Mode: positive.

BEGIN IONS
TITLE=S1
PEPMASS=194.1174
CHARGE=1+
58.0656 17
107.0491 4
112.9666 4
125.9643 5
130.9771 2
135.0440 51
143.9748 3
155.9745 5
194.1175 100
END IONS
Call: Peaks explained: 135.0440 C8H7O2+, 107.0491 C7H7O+, 58.0656 C3H8N+. [M]+ of C11H16NO2; best candidate, uncertain: (4-carboxyphenyl)methyl-trimethylazanium, C[N+](C)(C)Cc1ccc(C(=O)O)cc1. (p = 0.56). Eluted at 7.3 min.
Chance of each structure for C11H16NO2 [M]+: (4-carboxyphenyl)methyl-trimethylazanium, C[N+](C)(C)Cc1ccc(C(=O)O)cc1 (0.56) | (3-carboxyphenyl)methyl-trimethylazanium, C[N+](C)(C)Cc1cccc(C(=O)O)c1 (0.06) | something else (0.38)

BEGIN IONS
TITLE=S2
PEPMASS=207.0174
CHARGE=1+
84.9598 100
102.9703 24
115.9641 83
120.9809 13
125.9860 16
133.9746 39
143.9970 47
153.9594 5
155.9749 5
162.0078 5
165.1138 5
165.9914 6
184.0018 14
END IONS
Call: Likely inorganic or metal-containing ion. (p = 0.80). Eluted at 7.1 min.

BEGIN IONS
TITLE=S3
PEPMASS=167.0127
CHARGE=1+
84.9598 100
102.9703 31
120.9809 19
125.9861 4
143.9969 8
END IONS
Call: Likely inorganic or metal-containing ion. (p = 0.80). Eluted at 7.3 min.

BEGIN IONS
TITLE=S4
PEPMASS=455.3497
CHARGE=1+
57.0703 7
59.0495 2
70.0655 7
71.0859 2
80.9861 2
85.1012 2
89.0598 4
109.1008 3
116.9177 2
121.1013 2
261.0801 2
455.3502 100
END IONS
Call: Ranked ion formulas (unconfirmed): C25H47N2O5+ (78% of fragment height). Fragments with one fitting formula: 89.0598 C4H9O2+, 70.0655 C4H8N+, 57.0703 C4H9+. Eluted at 7.3 min.

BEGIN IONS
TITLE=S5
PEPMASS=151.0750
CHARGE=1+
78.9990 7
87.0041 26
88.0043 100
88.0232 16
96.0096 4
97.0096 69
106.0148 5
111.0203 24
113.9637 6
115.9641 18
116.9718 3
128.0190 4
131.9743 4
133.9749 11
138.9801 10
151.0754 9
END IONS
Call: Tentative composition C9H11O2+. This spectrum alone may not be enough to confirm it. Much of the strong signal is not assigned to this ion. Eluted at 7.3 min.

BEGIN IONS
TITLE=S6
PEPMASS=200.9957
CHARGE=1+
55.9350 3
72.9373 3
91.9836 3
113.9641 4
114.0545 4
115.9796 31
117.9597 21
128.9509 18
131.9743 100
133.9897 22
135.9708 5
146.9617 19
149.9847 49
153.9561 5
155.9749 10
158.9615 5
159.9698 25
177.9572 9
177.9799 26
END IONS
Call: Likely inorganic or metal-containing ion. (p = 0.80). Eluted at 7.2 min.

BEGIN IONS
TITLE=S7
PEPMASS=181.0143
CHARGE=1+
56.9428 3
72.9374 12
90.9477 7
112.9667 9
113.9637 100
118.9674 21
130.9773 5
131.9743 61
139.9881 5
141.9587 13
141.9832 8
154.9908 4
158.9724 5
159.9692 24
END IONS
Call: Likely inorganic or metal-containing ion. (p = 0.80). Eluted at 7.3 min.

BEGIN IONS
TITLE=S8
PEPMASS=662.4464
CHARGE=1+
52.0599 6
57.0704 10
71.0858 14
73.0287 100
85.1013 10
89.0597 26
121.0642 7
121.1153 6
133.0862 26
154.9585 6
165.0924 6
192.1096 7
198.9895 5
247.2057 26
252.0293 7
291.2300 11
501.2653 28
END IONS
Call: Fragment formulas: 133.0862 C6H13O3+, 89.0597 C4H9O2+, 73.0287 C3H5O2+. Likely formula C34H60O11 ([M+NH4]+, ion C34H64NO11+). Class: Benzene and substituted derivatives. (p = 0.88). Eluted at 7.2 min.
Chance of each structure for C34H60O11 [M+NH4]+: CCCCCCCCCc1ccc(OCCOCCOCCOCCOCCOCCOCCOCCOCCOC=O)cc1 (in silico) (0.14) | CCCCCCCCCc1ccc(OCCOCCOCCOCCOCCOCCOCCOCCOCCC(=O)O)cc1 (0.13) | CCCCCCCCCc1ccc(OCCOCCOCCOCCOCCOCCOCCOCCOCC(=O)OC)cc1 (0.05) | something else (0.68)

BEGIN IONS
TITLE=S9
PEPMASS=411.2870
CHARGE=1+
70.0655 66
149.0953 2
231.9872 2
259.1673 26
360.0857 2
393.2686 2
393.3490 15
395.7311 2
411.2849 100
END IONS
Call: Fragments with one fitting formula: 70.0655 C4H8N+. Eluted at 7.2 min.

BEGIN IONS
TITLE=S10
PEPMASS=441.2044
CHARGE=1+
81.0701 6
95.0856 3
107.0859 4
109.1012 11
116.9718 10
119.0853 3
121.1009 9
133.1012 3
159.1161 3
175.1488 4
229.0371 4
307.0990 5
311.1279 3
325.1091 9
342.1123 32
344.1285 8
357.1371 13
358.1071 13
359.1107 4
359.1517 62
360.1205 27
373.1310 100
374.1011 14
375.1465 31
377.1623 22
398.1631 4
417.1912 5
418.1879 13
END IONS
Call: Fragments with one fitting formula: 121.1009 C9H13+, 109.1012 C8H13+, 81.0701 C6H9+. Eluted at 7.3 min.

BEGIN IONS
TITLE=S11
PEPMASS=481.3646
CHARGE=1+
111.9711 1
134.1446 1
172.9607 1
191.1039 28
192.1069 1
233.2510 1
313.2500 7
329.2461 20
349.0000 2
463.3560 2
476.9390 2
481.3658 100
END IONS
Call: Assigned ions: 463.3560 C30H48NaO2+, 313.2500 C20H34NaO+, 191.1039 C10H16NaO2+. Tentative composition C30H50NaO3+. (p = 0.71). Eluted at 7.1 min.

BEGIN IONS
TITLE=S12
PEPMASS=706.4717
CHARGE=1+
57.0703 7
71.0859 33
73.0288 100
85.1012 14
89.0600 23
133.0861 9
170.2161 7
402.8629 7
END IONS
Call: Likely formula C36H64O12 ([M+NH4]+, ion C36H68NO12+). This scan alone may not settle the call. (p = 0.76). Eluted at 7.1 min.
Chance of each structure for C36H64O12 [M+NH4]+: CCCCCCCCCc1ccc(OCCOCCOCCOCCOCCOCCOCCOCCOCCOCCOC=O)cc1 (in silico) (0.11) | CCCCCCCCCc1ccc(OCCOCCOCCOCCOCCOCCOCCOCCOCCOCC(=O)OC)cc1 (0.06) | CCCCCCCCCc1ccc(OCCOCCOCCOCCOCCOCCOCCOCCOCCOCCC(=O)O)cc1 (0.05) | something else (0.78)

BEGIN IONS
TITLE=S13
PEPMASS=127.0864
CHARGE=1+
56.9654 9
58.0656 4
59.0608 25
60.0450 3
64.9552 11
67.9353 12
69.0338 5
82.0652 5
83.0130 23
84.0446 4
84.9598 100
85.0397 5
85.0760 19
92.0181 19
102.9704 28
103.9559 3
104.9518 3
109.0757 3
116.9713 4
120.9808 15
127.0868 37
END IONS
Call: Assigned ions: 85.0760 C4H9N2+, 59.0608 C2H7N2+. Likely formula C6H10N2O ([M+H]+, ion C6H11N2O+). Much of the strong signal is not assigned to this ion. Eluted at 7.2 min.

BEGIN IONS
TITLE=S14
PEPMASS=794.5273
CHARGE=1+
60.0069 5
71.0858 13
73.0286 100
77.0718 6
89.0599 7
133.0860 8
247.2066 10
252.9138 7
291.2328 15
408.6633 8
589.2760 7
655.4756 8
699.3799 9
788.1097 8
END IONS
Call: Fragment formulas: 291.2328 C19H31O2+, 73.0286 C3H5O2+, 71.0858 C5H11+. Likely formula C40H72O14 ([M+NH4]+, ion C40H76NO14+). (p = 0.78). Eluted at 7.1 min.
Chance of each structure for C40H72O14 [M+NH4]+: CCCCCCCCCc1ccc(OCCOCCOCCOCCOCCOCCOCCOCCOCCOCCOCCOCC(=O)OC)cc1 (0.12) | CCCCCCCCCc1ccc(OCCOCCOCCOCCOCCOCCOCCOCCOCCOCCOCCOCCC(=O)O)cc1 (0.10) | CCCCCCCCCc1ccc(OCCOCCOCCOCCOCCOCCOCCOCCOCCOCCOCCOCCOC=O)cc1 (in silico) (0.06) | something else (0.72)

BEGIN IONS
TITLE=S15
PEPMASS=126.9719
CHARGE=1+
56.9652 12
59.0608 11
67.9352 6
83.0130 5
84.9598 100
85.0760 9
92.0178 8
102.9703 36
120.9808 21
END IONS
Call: Likely inorganic or metal-containing ion. (p = 0.80). Eluted at 7.3 min.

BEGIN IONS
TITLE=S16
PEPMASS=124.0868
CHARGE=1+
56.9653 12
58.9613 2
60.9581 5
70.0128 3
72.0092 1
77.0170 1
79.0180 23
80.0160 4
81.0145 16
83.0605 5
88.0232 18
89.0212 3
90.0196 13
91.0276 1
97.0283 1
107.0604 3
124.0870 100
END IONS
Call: Main product ions: 107.0604 C6H7N2+, 83.0605 C4H7N2+. Tentative composition C6H10N3+. Eluted at 7.2 min.

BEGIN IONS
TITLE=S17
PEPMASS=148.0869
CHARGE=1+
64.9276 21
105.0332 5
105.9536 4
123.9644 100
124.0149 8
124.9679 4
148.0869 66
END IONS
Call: Tentative composition C8H10N3+. This ion alone may not settle the call. Much of the strong signal is not assigned to this ion. Eluted at 7.1 min.

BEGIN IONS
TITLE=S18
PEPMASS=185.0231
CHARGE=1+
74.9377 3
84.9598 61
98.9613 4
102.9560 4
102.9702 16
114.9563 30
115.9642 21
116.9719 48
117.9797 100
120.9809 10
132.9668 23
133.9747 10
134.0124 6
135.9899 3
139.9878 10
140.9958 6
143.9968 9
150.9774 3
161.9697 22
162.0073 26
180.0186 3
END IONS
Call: Likely inorganic or metal-containing ion. (p = 0.80). Eluted at 7.1 min.

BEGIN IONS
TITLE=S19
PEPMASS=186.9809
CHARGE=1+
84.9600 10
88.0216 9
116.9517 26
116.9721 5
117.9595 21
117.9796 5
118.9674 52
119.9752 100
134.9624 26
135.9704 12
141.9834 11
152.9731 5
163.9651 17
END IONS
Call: Likely inorganic or metal-containing ion. (p = 0.80). Eluted at 7.1 min.

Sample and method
Sample origin: Rattus norvegicus
Instrument: maXis
Method: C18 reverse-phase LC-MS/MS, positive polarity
Material: feces
Dataset: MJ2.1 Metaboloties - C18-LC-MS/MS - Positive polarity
